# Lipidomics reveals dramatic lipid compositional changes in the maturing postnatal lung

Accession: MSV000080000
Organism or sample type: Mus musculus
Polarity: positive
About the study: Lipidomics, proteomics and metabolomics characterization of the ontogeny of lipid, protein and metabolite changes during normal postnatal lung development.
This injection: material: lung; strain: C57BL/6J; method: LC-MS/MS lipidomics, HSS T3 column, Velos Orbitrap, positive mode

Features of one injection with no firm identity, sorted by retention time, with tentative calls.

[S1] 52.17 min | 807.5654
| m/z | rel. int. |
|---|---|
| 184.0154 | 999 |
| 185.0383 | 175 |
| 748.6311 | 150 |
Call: A weak lead: PC 38:6, C46H80NO8P, [M+H]+. What was isolated is the M+1 isotope of that ion. Estimated probability 0.62.

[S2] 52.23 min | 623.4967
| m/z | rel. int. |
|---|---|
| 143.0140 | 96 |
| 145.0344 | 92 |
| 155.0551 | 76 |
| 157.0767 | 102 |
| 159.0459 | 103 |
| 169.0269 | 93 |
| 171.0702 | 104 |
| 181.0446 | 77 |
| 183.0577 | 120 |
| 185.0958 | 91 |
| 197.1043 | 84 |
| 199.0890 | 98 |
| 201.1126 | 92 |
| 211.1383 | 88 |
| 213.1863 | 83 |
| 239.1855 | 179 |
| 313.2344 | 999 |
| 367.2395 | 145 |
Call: Ion C41H67O4+, likely [M+H-H2O]+ of C41H68O5; structure open. This scan alone may not settle the call. Estimated probability 0.90.
Peak formulas, by exact mass: 185.0958 C13H13O+ | 313.2344 C18H33O4+

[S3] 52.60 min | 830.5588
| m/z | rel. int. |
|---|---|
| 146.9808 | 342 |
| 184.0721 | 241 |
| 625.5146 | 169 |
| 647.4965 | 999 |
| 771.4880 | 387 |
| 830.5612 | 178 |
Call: Ion C46H82NNaO8P+, likely [M+Na]+ of C46H82NO8P; structure open. Estimated probability 0.78.
Peak formulas, by exact mass: 146.9808 C2H5NaO4P+ | 771.4880 C43H73NaO8P+ loss of C3H9N | 830.5612 C46H82NNaO8P+ (precursor)

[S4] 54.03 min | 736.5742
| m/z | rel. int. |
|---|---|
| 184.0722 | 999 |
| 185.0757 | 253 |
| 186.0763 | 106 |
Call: A weak lead: PC O-32:0;O, C40H82NO8P, [M+H]+. Estimated probability 0.83.
Peak formulas, by exact mass: 184.0722 C5H15NO4P+

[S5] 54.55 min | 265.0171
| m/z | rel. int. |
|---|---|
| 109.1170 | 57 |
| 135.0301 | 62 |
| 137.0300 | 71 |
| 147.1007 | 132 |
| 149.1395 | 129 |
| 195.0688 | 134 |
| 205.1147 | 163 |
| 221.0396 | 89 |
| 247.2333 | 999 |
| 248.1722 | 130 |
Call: Unassigned.

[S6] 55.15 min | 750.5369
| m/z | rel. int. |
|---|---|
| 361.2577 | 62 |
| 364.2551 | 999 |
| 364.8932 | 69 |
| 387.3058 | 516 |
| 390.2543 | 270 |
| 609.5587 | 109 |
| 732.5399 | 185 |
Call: Tentative composition C43H77NO7P+. This scan alone may not settle the call.

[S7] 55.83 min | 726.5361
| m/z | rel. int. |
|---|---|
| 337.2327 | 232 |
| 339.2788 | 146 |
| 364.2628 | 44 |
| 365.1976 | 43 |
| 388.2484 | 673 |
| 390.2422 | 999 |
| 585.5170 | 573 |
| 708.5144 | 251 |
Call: Tentative composition C41H77NO7P+.

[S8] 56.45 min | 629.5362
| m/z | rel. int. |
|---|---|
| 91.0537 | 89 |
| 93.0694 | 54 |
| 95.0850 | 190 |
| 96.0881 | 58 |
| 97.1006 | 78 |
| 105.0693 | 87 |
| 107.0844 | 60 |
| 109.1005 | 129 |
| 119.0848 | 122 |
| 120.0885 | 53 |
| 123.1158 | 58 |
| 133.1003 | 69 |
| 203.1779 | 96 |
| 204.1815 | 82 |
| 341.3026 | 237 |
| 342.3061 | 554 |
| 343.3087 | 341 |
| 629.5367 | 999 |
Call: Tentative composition C41H71O4+. What was isolated is the M+2 isotope of that ion. Estimated probability 0.83.

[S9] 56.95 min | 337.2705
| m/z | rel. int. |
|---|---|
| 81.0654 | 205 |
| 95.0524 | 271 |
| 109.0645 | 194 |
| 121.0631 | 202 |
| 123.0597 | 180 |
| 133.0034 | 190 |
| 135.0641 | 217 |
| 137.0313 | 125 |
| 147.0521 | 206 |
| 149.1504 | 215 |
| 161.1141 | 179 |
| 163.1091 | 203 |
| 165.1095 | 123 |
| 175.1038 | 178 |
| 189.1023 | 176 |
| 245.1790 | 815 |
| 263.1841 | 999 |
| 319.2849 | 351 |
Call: Composition C21H37O3+; not identified further. This scan alone may not settle the call. Some main peaks are unassigned, so the spectrum may be mixed.

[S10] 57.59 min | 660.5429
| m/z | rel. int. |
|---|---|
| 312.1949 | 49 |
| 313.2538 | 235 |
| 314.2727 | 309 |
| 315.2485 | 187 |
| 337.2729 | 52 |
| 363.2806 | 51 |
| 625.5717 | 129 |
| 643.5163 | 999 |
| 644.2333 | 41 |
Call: Tentative composition C41H72NO5+. What was isolated is the M+2 isotope of that ion. Estimated probability 0.64.

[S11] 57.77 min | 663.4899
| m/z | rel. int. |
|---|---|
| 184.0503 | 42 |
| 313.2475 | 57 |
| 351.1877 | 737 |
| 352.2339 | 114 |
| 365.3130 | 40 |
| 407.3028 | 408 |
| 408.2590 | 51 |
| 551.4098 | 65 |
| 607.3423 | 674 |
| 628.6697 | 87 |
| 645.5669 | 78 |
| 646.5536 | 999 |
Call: Composition C41H68NaO5+; not identified further. Another ion of the same compound would help confirm this.

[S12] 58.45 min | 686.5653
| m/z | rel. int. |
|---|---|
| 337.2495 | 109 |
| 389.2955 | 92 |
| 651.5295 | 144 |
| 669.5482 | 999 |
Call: Tentative composition C43H76NO5+.

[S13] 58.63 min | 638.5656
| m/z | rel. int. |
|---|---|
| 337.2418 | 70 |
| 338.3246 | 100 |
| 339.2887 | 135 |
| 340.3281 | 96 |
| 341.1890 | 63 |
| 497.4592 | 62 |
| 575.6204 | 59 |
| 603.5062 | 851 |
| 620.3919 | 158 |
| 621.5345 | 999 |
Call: Tentative composition C39H76NO5+.

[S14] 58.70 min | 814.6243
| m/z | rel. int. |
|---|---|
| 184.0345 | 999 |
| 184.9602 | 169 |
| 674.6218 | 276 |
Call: Tentative composition C46H89NO8P+.

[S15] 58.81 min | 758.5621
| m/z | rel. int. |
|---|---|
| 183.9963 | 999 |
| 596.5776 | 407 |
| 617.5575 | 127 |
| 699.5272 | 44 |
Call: A weak lead: PC O-32:0;O, C40H82NO8P, [M+Na]+. Another ion of the same compound would help confirm this. Estimated probability 0.65.
Peak formulas, by exact mass: 183.9963 CH8NNaO6P+ | 617.5575 C37H78O4P+ loss of C3H4NNaO4

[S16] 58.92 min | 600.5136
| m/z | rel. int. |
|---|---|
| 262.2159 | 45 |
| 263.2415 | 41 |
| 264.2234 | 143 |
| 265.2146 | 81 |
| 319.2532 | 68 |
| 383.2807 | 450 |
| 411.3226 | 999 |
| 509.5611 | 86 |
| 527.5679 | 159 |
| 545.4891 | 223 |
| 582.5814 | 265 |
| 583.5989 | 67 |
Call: Composition C35H70NO6+; not identified further. This scan alone may not settle the call. Some main peaks are unassigned, so the spectrum may be mixed.

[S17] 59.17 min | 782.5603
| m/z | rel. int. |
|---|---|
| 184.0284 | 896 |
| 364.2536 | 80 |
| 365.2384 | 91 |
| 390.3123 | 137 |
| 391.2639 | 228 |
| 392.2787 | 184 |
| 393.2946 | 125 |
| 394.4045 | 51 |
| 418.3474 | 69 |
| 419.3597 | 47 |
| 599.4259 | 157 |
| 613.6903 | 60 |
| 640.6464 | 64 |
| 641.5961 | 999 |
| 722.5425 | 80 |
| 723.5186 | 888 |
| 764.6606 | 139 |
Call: Tentative composition C42H82NNaO8P+. Estimated probability 0.58.
Possible structures for C42H82NO8P [M+Na]+ (probability): CCCC=CCCCCCCCC(=O)OCC(O)COP(=O)(O)OCCNC(=O)CCCCCCCCCCCCCCCCCCCCCCC: 0.07 | none of these: 0.93
Peak formulas, by exact mass: 393.2946 C22H42NaO4+ | 641.5961 C40H82O3P+ loss of C2NNaO5 | 722.5425 C40H78NNaO6P+ loss of C2H4O2

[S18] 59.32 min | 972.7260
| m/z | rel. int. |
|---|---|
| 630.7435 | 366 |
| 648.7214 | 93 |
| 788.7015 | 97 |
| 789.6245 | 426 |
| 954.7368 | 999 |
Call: Tentative composition C54H102NO13+. This scan alone may not settle the call. Some main peaks are unassigned, so the spectrum may be mixed.

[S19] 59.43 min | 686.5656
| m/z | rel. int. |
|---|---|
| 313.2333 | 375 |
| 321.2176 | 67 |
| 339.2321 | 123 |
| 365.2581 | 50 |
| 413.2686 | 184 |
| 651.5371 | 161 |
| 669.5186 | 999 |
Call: Tentative composition C43H76NO5+. This scan alone may not settle the call. Some main peaks are unassigned, so the spectrum may be mixed.

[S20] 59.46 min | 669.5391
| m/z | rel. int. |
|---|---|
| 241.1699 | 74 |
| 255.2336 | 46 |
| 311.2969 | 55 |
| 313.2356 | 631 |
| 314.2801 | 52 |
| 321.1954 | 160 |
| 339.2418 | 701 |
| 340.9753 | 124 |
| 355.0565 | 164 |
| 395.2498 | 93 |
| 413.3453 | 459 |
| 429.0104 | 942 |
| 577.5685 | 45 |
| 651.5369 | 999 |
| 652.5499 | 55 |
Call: Tentative composition C43H73O5+. Another ion of the same compound would help confirm this.

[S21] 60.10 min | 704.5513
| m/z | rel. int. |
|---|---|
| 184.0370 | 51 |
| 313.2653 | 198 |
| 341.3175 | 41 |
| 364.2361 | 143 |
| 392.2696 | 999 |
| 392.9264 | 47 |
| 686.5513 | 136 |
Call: Composition C39H79NO7P+; not identified further. This scan alone may not settle the call.

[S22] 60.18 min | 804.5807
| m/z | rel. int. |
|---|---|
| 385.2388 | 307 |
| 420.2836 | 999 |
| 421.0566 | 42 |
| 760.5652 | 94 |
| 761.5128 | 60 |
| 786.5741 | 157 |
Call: Composition C47H83NO7P+; not identified further. This scan alone may not settle the call. Estimated probability 0.98.
Peak formulas, by exact mass: 385.2388 C27H31NO+• | 420.2836 C21H43NO5P+ | 786.5741 C47H81NO6P+ loss of H2O

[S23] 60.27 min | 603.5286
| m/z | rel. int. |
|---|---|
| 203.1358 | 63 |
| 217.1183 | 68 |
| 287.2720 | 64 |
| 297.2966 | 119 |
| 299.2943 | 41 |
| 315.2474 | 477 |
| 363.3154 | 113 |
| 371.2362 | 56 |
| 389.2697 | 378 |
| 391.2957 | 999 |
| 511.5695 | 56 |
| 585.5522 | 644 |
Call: Composition C39H71O4+; not identified further. This scan alone may not settle the call. Some main peaks are unassigned, so the spectrum may be mixed.

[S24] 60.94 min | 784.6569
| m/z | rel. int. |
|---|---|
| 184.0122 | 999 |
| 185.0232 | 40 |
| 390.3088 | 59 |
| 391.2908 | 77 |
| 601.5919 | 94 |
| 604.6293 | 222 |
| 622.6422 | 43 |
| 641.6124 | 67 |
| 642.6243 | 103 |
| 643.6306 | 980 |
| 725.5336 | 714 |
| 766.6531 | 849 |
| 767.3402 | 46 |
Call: Tentative composition C46H90NO8+. This scan alone may not settle the call.

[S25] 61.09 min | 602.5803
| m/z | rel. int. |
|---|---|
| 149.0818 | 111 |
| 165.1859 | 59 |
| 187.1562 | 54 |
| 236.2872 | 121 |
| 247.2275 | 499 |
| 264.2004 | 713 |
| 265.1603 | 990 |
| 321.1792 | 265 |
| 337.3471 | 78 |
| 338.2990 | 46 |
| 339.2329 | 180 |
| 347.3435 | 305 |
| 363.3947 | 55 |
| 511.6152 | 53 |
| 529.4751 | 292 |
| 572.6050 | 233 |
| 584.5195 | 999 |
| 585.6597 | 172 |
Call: Composition C40H76NO2+; not identified further. This scan alone may not settle the call. Some main peaks are unassigned, so the spectrum may be mixed.
